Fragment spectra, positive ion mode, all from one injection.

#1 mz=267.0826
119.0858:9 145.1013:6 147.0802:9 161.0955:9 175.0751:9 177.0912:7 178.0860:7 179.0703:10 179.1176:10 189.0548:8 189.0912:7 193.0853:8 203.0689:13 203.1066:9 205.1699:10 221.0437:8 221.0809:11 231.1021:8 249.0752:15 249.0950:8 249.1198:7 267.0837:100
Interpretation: Ion formula probably C11H16NaO6+. A better scan would help confirm this. Observed at 162 s.
Peak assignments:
- m/z 119.0858 C9H11+
- m/z 147.0802 C10H11O+
- m/z 175.0751 C11H11O2+
- m/z 179.0703 C10H11O3+
- m/z 189.0548 C11H9O3+
- m/z 203.0689 C10H12NaO3+
- m/z 221.0437 C9H10NaO5+
- m/z 249.0752 C11H14NaO5+
- m/z 267.0837 C11H16NaO6+ (precursor)

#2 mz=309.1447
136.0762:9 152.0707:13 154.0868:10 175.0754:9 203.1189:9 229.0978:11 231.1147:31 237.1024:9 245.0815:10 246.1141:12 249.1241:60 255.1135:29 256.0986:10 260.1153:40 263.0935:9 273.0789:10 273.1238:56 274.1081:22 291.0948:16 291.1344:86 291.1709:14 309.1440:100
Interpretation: Likely formula C15H20N2O5 ([M+H]+, ion C15H21N2O5+). A better scan would help confirm this. Observed at 164 s.
Peak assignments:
- m/z 136.0762 C8H10NO+
- m/z 152.0707 C8H10NO2+
- m/z 154.0868 C8H12NO2+
- m/z 175.0754 C11H11O2+
- m/z 203.1189 C12H15N2O+
- m/z 229.0978 C13H13N2O2+
- m/z 231.1147 C13H15N2O2+
- m/z 237.1024 C15H13N2O+
- m/z 245.0815 C14H13O4+
- m/z 246.1141 C14H16NO3+
- m/z 249.1241 C13H17N2O3+
- m/z 255.1135 C15H15N2O2+
- m/z 256.0986 C15H14NO3+
- m/z 260.1153 C14H16N2O3+•
- m/z 263.0935 C14H15O5+
- m/z 273.1238 C15H17N2O3+
- m/z 274.1081 C15H16NO4+
- m/z 291.1344 C15H19N2O4+
- m/z 309.1440 C15H21N2O5+ (precursor)

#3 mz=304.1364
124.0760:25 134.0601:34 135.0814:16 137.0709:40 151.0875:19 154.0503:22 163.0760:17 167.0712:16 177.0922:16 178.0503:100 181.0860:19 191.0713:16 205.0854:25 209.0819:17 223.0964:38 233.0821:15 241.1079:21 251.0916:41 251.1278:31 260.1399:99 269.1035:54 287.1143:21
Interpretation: Reads as metal adduct ion. Observed at 175 s.

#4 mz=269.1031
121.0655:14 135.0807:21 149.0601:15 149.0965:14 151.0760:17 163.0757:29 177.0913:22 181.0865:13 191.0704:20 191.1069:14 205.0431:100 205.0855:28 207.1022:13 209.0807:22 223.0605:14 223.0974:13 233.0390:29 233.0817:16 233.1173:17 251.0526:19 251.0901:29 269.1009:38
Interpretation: The ion is C13H17O6+. A better scan would help confirm this. Observed at 171 s.
Peak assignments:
- m/z 121.0655 C8H9O+
- m/z 135.0807 C9H11O+
- m/z 149.0601 C9H9O2+
- m/z 149.0965 C10H13O+
- m/z 151.0760 C9H11O2+
- m/z 163.0757 C10H11O2+
- m/z 177.0913 C11H13O2+
- m/z 181.0865 C10H13O3+
- m/z 191.0704 C11H11O3+
- m/z 191.1069 C12H15O2+
- m/z 205.0855 C12H13O3+
- m/z 207.1022 C12H15O3+
- m/z 209.0807 C11H13O4+
- m/z 223.0605 C11H11O5+
- m/z 223.0974 C12H15O4+
- m/z 233.0817 C13H13O4+
- m/z 269.1009 C13H17O6+ (precursor)

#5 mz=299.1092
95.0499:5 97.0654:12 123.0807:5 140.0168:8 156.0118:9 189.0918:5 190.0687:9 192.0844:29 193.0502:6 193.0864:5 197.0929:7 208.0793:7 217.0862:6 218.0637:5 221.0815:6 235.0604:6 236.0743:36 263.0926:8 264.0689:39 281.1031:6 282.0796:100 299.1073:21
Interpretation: Ion formula probably C12H20NaO7+. A better scan would help confirm this. Observed at 162 s.

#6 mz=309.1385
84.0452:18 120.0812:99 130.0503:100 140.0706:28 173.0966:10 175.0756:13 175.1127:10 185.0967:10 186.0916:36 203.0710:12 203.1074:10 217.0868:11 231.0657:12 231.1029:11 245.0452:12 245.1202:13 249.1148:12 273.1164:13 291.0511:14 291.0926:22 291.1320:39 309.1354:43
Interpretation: By mass alone: 120.0812 C8H10N+, 84.0452 C4H6NO+. Commonly read as 120.0812 (phenylalanine immonium), 84.0452 (glutamate or glutamine fragment), though other structures fit. Formula: undetermined. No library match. Observed at 176 s.

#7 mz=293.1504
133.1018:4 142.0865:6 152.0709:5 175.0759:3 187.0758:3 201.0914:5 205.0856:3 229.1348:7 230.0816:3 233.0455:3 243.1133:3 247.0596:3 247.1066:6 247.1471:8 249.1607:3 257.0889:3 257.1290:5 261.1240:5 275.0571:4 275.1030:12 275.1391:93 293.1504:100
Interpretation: Ion formula probably C15H21N2O4+. Observed at 163 s.
Peak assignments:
- m/z 133.1018 C10H13+
- m/z 142.0865 C7H12NO2+
- m/z 152.0709 C8H10NO2+
- m/z 201.0914 C13H13O2+
- m/z 229.1348 C14H17N2O+
- m/z 257.1290 C15H17N2O2+
- m/z 261.1240 C14H17N2O3+
- m/z 275.1391 C15H19N2O3+
- m/z 293.1504 C15H21N2O4+ (precursor)

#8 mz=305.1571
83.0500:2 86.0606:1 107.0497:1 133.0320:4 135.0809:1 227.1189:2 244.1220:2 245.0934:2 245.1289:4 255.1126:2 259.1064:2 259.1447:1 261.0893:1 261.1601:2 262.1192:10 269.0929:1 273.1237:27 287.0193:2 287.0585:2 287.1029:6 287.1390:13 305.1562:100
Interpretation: The ion is C12H26NaO7+. This ion alone may not settle the call. Observed at 160 s.

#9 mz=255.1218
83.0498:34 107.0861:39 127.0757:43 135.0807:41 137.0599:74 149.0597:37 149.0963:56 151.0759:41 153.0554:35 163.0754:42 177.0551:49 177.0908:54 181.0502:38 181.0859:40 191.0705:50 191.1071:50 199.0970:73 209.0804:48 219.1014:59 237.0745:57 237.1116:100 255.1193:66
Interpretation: Mass differences fit H2O to 237.1116, 2 H2O to 219.1014, C2H6O to 209.0804, CH2O2 + H2O to 191.1071. By mass alone: 153.0554 C8H9O3+, 107.0861 C8H11+, 83.0498 C5H7O+. Formula: undetermined. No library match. Observed at 172 s.

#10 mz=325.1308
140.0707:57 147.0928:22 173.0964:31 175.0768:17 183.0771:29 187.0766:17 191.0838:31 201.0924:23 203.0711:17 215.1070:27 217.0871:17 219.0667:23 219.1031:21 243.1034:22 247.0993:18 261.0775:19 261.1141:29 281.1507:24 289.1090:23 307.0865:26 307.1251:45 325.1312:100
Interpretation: Likely calcium adduct ion: CaC13H23N3O4+. Observed at 174 s.

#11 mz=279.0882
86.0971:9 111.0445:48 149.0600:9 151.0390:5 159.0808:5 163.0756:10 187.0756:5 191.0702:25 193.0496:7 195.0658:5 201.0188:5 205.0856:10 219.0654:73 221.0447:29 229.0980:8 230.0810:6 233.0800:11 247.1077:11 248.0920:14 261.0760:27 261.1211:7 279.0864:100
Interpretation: By mass alone: 111.0445 C6H7O2+, 86.0971 C5H12N+. Formula: undetermined. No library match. Observed at 172 s.

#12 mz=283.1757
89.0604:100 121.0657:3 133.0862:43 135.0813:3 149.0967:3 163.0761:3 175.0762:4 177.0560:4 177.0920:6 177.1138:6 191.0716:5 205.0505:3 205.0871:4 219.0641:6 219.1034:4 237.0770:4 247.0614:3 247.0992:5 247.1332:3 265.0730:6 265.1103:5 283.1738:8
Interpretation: Tentatively Hexaethylene glycol, OCCOCCOCCOCCOCCOCCO (C12H26O7, [M+H]+). Observed at 160 s.
Chance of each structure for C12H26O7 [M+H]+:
- 0.58 Hexaethylene glycol, OCCOCCOCCOCCOCCOCCO
- 0.42 not listed
Peak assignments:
- m/z 89.0604 C4H9O2+
- m/z 133.0862 C6H13O3+
- m/z 283.1738 C12H27O7+ (precursor)

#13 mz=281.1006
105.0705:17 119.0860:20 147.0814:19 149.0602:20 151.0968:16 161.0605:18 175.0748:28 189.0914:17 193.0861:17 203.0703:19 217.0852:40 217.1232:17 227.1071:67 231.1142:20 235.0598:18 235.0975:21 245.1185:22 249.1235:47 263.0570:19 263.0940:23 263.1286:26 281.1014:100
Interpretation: Ion formula probably C14H17O6+. A better scan would help confirm this. Observed at 168 s.

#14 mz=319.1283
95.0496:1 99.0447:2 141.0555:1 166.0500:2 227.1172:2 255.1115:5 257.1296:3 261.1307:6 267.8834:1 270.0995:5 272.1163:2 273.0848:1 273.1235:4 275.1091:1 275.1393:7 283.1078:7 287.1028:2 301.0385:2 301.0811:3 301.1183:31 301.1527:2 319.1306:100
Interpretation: Mass differences fit H2O to 301.1183, 2 H2O to 283.1078, CO2 to 275.1393, CH2O2 to 273.1235. Tentative formulas, best first: C16H19N2O5+ (score 0.89, explains 72%); C12H25NaO6P+ (score 0.09, explains 75%). The first would be C16H18N2O5 as [M+H]+. Under C16H19N2O5+: assigned ions: 301.1183 C16H17N2O4+, 287.1028 C15H15N2O4+, 283.1078 C16H15N2O3+, 275.1393 C15H19N2O3+, 273.1235 C15H17N2O3+, 257.1296 C15H17N2O2+, 166.0500 C8H8NO3+, 99.0447 C5H7O2+, 95.0496 C6H7O+. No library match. Observed at 161 s.

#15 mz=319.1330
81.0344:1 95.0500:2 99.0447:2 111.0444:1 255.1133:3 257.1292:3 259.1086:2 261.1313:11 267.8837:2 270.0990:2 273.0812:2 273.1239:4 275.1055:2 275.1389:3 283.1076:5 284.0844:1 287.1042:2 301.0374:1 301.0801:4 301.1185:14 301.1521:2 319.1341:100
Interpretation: By mass alone: 99.0447 C5H7O2+, 95.0500 C6H7O+, 81.0344 C5H5O+. Formula: undetermined. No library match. Observed at 162 s.

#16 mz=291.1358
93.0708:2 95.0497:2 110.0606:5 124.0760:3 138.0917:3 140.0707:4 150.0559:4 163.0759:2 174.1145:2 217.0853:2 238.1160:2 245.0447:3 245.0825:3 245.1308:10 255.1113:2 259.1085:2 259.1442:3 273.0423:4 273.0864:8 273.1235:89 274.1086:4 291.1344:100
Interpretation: The ion is C15H19N2O4+. A better scan would help confirm this. Observed at 170 s.
Peak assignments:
- m/z 110.0606 C6H8NO+
- m/z 150.0559 C8H8NO2+
- m/z 273.1235 C15H17N2O3+
- m/z 274.1086 C15H16NO4+
- m/z 291.1344 C15H19N2O4+ (precursor)

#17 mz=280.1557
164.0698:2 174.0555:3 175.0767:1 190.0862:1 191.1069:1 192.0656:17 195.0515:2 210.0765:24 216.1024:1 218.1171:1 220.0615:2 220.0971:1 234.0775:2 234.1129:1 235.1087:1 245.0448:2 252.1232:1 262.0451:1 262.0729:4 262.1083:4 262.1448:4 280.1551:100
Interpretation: Ion formula probably C15H22NO4+. A better scan would help confirm this. Observed at 163 s.
Peak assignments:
- m/z 175.0767 C11H11O2+
- m/z 190.0862 C11H12NO2+
- m/z 191.1069 C12H15O2+
- m/z 192.0656 C10H10NO3+
- m/z 210.0765 C10H12NO4+
- m/z 216.1024 C13H14NO2+
- m/z 220.0971 C12H14NO3+
- m/z 234.1129 C13H16NO3+
- m/z 252.1232 C13H18NO4+
- m/z 262.1448 C15H20NO3+
- m/z 280.1551 C15H22NO4+ (precursor)

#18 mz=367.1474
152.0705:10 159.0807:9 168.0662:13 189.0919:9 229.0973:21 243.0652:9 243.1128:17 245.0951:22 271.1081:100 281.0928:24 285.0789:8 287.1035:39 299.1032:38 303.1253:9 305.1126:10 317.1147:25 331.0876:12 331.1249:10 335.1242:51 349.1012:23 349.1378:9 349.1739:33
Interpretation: Ion formula probably C21H20FN2O3+. A better scan would help confirm this. Observed at 172 s.

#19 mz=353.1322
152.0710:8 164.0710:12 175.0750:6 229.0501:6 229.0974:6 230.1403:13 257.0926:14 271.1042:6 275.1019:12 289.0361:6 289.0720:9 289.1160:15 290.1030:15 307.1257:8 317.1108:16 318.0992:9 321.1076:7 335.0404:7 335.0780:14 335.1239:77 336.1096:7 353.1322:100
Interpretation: Mass differences fit H2O to 335.1239, 2 H2O to 317.1108, CH2O2 + H2O to 289.1160. Tentative formulas, best first: C14H22N2NaO7+ (score 0.75, explains 64%). The first would be C14H22N2O7 as [M+Na]+. Under C14H22N2NaO7+: peaks explained: 335.1239 C14H20N2NaO6+, 321.1076 C13H18N2NaO6+, 289.1160 C13H18N2NaO4+, 275.1019 C12H16N2NaO4+, 257.0926 C14H13N2O3+, 230.1403 C11H20NO4+, 229.0974 C13H13N2O2+, 229.0501 C13H9O4+, 175.0750 C11H11O2+, 164.0710 C9H10NO2+, 152.0710 C8H10NO2+. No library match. Observed at 161 s.

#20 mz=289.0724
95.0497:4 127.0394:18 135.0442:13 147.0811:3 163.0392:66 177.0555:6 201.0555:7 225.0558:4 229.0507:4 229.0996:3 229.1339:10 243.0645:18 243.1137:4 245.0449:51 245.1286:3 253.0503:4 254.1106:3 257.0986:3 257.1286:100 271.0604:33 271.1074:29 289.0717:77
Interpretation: Likely formula C15H12O6 ([M+H]+, ion C15H13O6+). Observed at 167 s.
Peak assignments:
- m/z 127.0394 C6H7O3+
- m/z 135.0442 C8H7O2+
- m/z 163.0392 C9H7O3+
- m/z 177.0555 C10H9O3+
- m/z 201.0555 C12H9O3+
- m/z 245.0449 C13H9O5+
- m/z 271.0604 C15H11O5+
- m/z 289.0717 C15H13O6+ (precursor)

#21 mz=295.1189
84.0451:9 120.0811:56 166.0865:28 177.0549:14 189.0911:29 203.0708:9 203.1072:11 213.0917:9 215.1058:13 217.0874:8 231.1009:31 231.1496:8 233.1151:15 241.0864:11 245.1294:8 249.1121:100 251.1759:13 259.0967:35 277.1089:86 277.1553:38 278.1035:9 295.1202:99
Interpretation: Mass differences fit H2O to 277.1089. By mass alone: 120.0811 C8H10N+, 84.0451 C4H6NO+. Commonly read as 120.0811 (phenylalanine immonium), though other structures fit. Formula: undetermined. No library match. Observed at 159 s.

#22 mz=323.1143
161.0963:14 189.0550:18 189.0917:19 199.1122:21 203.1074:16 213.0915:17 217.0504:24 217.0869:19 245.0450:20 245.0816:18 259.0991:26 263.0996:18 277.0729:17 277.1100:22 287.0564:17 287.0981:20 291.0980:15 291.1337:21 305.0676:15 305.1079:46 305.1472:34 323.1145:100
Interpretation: Ion formula probably C16H19O7+. A better scan would help confirm this. Observed at 175 s.
Peak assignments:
- m/z 161.0963 C11H13O+
- m/z 189.0550 C11H9O3+
- m/z 189.0917 C12H13O2+
- m/z 199.1122 C14H15O+
- m/z 203.1074 C13H15O2+
- m/z 213.0915 C14H13O2+
- m/z 217.0504 C12H9O4+
- m/z 217.0869 C13H13O3+
- m/z 245.0450 C13H9O5+
- m/z 245.0816 C14H13O4+
- m/z 277.0729 C14H13O6+
- m/z 323.1145 C16H19O7+ (precursor)

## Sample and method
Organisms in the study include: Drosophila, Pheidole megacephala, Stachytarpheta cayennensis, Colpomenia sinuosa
Acquired on: Q Exactive
Method: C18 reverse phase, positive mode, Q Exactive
Latitude and longitude as deposited: 21.62 N, 158.01 W
Extract: methanol (100%)
Material: seawater dissolved organic matter
Title: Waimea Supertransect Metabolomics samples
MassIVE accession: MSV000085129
